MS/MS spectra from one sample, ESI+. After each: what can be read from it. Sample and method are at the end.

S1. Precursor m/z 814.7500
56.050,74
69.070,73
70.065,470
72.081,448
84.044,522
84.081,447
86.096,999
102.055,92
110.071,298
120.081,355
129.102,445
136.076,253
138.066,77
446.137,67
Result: By mass alone: 138.066 C6H8N3O+, 136.076 C8H10NO+, 129.102 C6H13N2O+, 120.081 C8H10N+, 110.071 C5H8N3+, 102.055 C4H8NO2+, 86.096 C5H12N+, 84.081 C5H10N+, 84.044 C4H6NO+, 72.081 C4H10N+, 70.065 C4H8N+, 69.070 C5H9+, 56.050 C3H6N+. No formula scored well. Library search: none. Eluted at 294 s.

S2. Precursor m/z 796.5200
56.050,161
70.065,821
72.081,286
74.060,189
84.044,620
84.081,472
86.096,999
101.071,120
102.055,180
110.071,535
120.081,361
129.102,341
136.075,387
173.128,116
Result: By mass alone: 129.102 C6H13N2O+, 120.081 C8H10N+, 110.071 C5H8N3+, 102.055 C4H8NO2+, 101.071 C4H9N2O+, 86.096 C5H12N+, 84.081 C5H10N+, 84.044 C4H6NO+, 74.060 C3H8NO+, 72.081 C4H10N+, 70.065 C4H8N+, 56.050 C3H6N+. No formula scored well. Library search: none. Eluted at 297 s.

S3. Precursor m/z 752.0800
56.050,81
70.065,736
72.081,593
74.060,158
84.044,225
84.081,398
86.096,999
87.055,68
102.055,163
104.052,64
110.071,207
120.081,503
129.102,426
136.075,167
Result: By mass alone: 129.102 C6H13N2O+, 120.081 C8H10N+, 110.071 C5H8N3+, 102.055 C4H8NO2+, 87.055 C3H7N2O+, 86.096 C5H12N+, 84.081 C5H10N+, 84.044 C4H6NO+, 74.060 C3H8NO+, 72.081 C4H10N+, 70.065 C4H8N+, 56.050 C3H6N+. No formula scored well. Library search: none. Eluted at 238 s.

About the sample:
Sample origin: Mus musculus
Acquired on: Q Exactive
Preparation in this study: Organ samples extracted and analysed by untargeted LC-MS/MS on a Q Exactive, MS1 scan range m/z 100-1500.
Sex: female
Dataset: ABX 3D Mouse Plates 22-28
Tags: 3DMouse
